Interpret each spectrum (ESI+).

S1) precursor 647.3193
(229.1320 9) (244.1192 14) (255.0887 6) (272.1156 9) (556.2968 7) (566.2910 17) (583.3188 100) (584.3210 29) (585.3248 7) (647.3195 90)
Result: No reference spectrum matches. Formula candidates: C33H47N2O11+, score 0.40; C25H51N4O13S+, score 0.10; C28H47N4O13+, score 0.08. Retention time: 1.5 min.

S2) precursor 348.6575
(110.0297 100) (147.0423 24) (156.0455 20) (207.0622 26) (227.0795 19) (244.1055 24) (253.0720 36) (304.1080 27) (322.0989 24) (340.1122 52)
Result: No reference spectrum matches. No confident formula. Retention time: 1.5 min.

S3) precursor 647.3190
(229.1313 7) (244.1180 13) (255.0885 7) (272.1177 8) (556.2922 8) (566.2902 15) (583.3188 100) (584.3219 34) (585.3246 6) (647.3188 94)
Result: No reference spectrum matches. Formula candidates: C33H47N2O11+, score 0.39; C28H47N4O13+, score 0.14. Retention time: 1.5 min.

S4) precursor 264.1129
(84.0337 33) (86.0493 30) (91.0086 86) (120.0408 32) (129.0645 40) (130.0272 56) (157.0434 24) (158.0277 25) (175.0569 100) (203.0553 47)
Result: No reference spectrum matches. No confident formula. Retention time: 1.6 min.

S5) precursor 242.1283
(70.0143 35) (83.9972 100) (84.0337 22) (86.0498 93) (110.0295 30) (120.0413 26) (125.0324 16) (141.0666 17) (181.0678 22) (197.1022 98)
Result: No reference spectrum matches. No confident formula. Retention time: 1.6 min.

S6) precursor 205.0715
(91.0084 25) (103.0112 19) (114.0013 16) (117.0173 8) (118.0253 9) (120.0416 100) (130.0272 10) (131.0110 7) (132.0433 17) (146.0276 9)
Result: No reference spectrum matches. Formula candidates: C8H13O6+, score 0.18. Retention time: 1.8 min.

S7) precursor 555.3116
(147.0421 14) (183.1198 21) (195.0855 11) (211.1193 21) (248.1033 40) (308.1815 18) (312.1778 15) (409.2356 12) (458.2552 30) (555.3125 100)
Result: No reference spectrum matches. No confident formula. Retention time: 1.9 min.

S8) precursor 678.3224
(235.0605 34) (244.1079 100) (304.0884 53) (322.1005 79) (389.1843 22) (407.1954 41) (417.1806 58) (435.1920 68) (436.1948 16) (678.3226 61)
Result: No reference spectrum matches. Formula candidates: C40H44N3O7+, score 0.09; C37H48N3O7S+, score 0.08. Retention time: 2.1 min.

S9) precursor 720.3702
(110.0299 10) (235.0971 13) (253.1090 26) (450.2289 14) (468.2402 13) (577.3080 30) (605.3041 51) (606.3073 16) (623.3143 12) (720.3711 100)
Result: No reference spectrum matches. Formula candidates: C36H54N3O12+, score 0.08. Retention time: 2.2 min.

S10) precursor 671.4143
(120.0413 5) (217.1091 7) [C11H13N4O+] (229.1320 7) (245.1026 14) (279.1533 8) (342.1681 5) (360.1812 8) (376.2120 21) (473.2715 100) [C20H37N6O7+ loss of C15H18] (474.2735 27)
Result: Best ion formula, uncertain: C35H55N6O7+. The call may need more than this one scan. Retention time: 3.5 min.

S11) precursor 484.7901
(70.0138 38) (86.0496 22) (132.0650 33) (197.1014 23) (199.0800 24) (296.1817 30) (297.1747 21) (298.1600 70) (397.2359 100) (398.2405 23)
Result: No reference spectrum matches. No confident formula. By mass alone: 132.0650 C5H10NO3+. Retention time: 3.7 min.

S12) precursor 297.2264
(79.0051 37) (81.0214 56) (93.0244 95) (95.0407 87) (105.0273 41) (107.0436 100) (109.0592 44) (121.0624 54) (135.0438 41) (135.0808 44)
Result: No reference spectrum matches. No confident formula. Retention time: 4.5 min.

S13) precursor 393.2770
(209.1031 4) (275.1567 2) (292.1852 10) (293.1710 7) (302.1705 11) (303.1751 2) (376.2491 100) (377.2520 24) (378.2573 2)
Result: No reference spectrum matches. Formula candidates: C19H41N2O4S+, score 0.20. Mass differences fit NH3 to 376.2491. Retention time: 4.5 min.

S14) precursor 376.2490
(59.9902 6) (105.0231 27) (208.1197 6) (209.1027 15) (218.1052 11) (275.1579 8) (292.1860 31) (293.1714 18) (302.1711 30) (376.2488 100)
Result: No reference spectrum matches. No confident formula. Retention time: 4.5 min.

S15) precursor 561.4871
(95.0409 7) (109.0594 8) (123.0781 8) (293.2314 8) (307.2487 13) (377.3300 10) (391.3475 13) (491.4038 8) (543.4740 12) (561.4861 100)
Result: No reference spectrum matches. No confident formula. Mass differences fit H2O to 543.4740. Retention time: 5.2 min.

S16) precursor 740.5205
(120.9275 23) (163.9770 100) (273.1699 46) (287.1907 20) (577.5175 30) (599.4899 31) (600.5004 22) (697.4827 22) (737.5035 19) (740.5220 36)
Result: Best ion formula, uncertain: C39H76NNaO8P+. A better scan would help confirm this. Retention time: 5.5 min.

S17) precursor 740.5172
(120.9267 41) (163.9773 100) (273.1711 68) [C14H25O5+] (287.1873 22) [C15H27O5+] (577.5165 44) (599.4919 44) (600.4948 20) (697.4739 34) [C37H71NaO8P+ loss of C2H5N] (737.5087 54) (738.5074 35)
Result: Tentatively the lipid PE 34:1 (C39H76NO8P, [M+Na]+). A better scan would help confirm this. Retention time: 5.5 min.

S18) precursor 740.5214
(120.9268 29) (163.9768 100) (575.5021 16) (577.5175 39) (578.5244 16) (597.4909 14) (599.4974 34) [C37H68NaO4+ loss of C2H8NO4P] (600.5006 17) (697.4822 25) [C37H71NaO8P+ loss of C2H5N] (740.5228 36) [C39H76NNaO8P+ (precursor)]
Result: Best ion formula, uncertain: C39H76NNaO8P+. Likely class: Glycerophospholipids. Retention time: 5.7 min.

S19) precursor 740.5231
(120.9265 48) (163.9774 100) (575.5064 17) [C37H67O4+ loss of C2H9NNaO4P] (577.5215 42) (578.5221 15) (597.4858 15) (599.5012 29) [C37H68NaO4+ loss of C2H8NO4P] (600.5030 15) [C38H66NO4+ loss of CH10NaO4P] (697.4811 30) [C37H71NaO8P+ loss of C2H5N] (740.5241 38) [C39H76NNaO8P+ (precursor)]
Result: Tentatively the lipid PE 34:1 (C39H76NO8P, [M+Na]+). Retention time: 5.7 min.

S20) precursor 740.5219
(120.9269 38) (163.9761 100) (577.5144 39) (578.5225 16) (597.4862 15) (599.5055 32) (600.5035 16) [C38H66NO4+ loss of CH10NaO4P] (603.5392 16) (697.4838 21) [C37H71NaO8P+ loss of C2H5N] (740.5235 36) [C39H76NNaO8P+ (precursor)]
Result: Best ion formula, uncertain: C39H76NNaO8P+. Likely class: Glycerophospholipids. Retention time: 5.8 min.

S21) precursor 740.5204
(120.9268 36) (163.9771 100) (575.5021 25) (577.5142 37) (578.5243 25) (599.5023 34) [C37H68NaO4+ loss of C2H8NO4P] (603.5329 16) [C37H72NaO4+ loss of C2H4NO4P] (697.4819 32) [C37H71NaO8P+ loss of C2H5N] (698.4865 19) (740.5220 41) [C39H76NNaO8P+ (precursor)]
Result: Best ion formula, uncertain: C39H76NNaO8P+. Retention time: 5.8 min.

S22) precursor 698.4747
(120.9267 41) (145.9643 9) [C3HNO4P+] (163.9769 100) (535.4695 67) (536.4733 28) (557.4523 56) [C34H62NaO4+ loss of C2H8NO4P] (558.4537 21) (655.4310 36) [C34H65NaO8P+ loss of C2H5N] (656.4337 14) (698.4752 44) [C36H70NNaO8P+ (precursor)]
Result: Best ion formula, uncertain: C36H70NNaO8P+. Retention time: 6.2 min.

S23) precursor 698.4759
(120.9264 33) (163.9768 100) (535.4700 69) (536.4749 29) (557.4521 53) [C34H62NaO4+ loss of C2H8NO4P] (558.4563 23) (561.4862 19) [C34H66NaO4+ loss of C2H4NO4P] (655.4309 41) [C34H65NaO8P+ loss of C2H5N] (656.4315 17) (698.4739 40) [C36H70NNaO8P+ (precursor)]
Result: Best ion formula, uncertain: C36H70NNaO8P+. Likely class: Glycerophospholipids. Retention time: 6.3 min.

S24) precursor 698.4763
(120.9266 45) (163.9770 100) (535.4693 65) (536.4736 30) (557.4529 58) [C34H62NaO4+ loss of C2H8NO4P] (558.4564 24) (561.4863 76) [C34H66NaO4+ loss of C2H4NO4P] (655.4330 40) [C34H65NaO8P+ loss of C2H5N] (656.4373 18) (698.4750 42) [C36H70NNaO8P+ (precursor)]
Result: Best ion formula, uncertain: C36H70NNaO8P+. Likely class: Glycerophospholipids. Retention time: 6.3 min.

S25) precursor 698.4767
(120.9267 32) (163.9773 70) (535.3207 21) (535.4705 60) (557.4530 48) [C34H62NaO4+ loss of C2H8NO4P] (558.4561 22) (561.4868 100) [C34H66NaO4+ loss of C2H4NO4P] (616.3819 24) (655.4312 31) [C34H65NaO8P+ loss of C2H5N] (698.4763 32) [C36H70NNaO8P+ (precursor)]
Result: Likely the lipid PE 31:1 (C36H70NO8P, [M+Na]+). Retention time: 6.4 min.

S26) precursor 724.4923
(120.9270 39) (163.9769 100) (561.4863 51) (562.4905 23) (583.4697 55) (584.4738 24) (681.4504 38) [C36H67NaO8P+ loss of C2H5N] (682.4515 15) (721.4627 21) (724.4921 51) [C38H72NNaO8P+ (precursor)]
Result: Best ion formula, uncertain: C38H72NNaO8P+. Retention time: 6.4 min.

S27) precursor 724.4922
(120.9264 38) (163.9768 100) (561.4858 57) (562.4914 24) (583.4701 59) (584.4724 27) (681.4482 36) [C36H67NaO8P+ loss of C2H5N] (682.4536 14) (721.4564 20) (724.4912 54) [C38H72NNaO8P+ (precursor)]
Result: Best ion formula, uncertain: C38H72NNaO8P+. Likely class: Glycerophospholipids. Retention time: 6.4 min.

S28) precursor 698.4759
(120.9267 28) (163.9762 63) (535.4694 46) (536.4725 17) (557.4512 38) [C34H62NaO4+ loss of C2H8NO4P] (558.4549 16) (561.4863 100) [C34H66NaO4+ loss of C2H4NO4P] (562.4863 14) [C35H64NO4+ loss of CH6NaO4P] (655.4333 29) [C34H65NaO8P+ loss of C2H5N] (698.4756 27) [C36H70NNaO8P+ (precursor)]
Result: Likely the lipid PE 31:1 (C36H70NO8P, [M+Na]+). Retention time: 6.4 min.

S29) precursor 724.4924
(120.9270 43) (163.9763 100) (561.4849 55) (562.4894 25) (583.4691 59) [C36H64NaO4+ loss of C2H8NO4P] (584.4720 25) (681.4476 38) [C36H67NaO8P+ loss of C2H5N] (682.4507 15) (721.4623 20) (724.4922 47) [C38H72NNaO8P+ (precursor)]
Result: Best ion formula, uncertain: C38H72NNaO8P+. Likely class: Glycerophospholipids. Retention time: 6.4 min.

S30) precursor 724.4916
(120.9266 48) (163.9767 100) (561.4855 69) (562.4876 26) (583.4680 73) [C36H64NaO4+ loss of C2H8NO4P] (584.4725 26) (681.4494 42) [C36H67NaO8P+ loss of C2H5N] (682.4490 20) (721.4628 22) (724.4922 53) [C38H72NNaO8P+ (precursor)]
Result: Best ion formula, uncertain: C38H72NNaO8P+. Likely class: Glycerophospholipids. Retention time: 6.4 min.

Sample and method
Species: Pseudomonas fluorescens
Acquired on: impact HD
Sample metadata: strain: DSM 106121; setting: growth temperature 30 C; medium: DSMZ medium 535; extract: methanol
Dataset: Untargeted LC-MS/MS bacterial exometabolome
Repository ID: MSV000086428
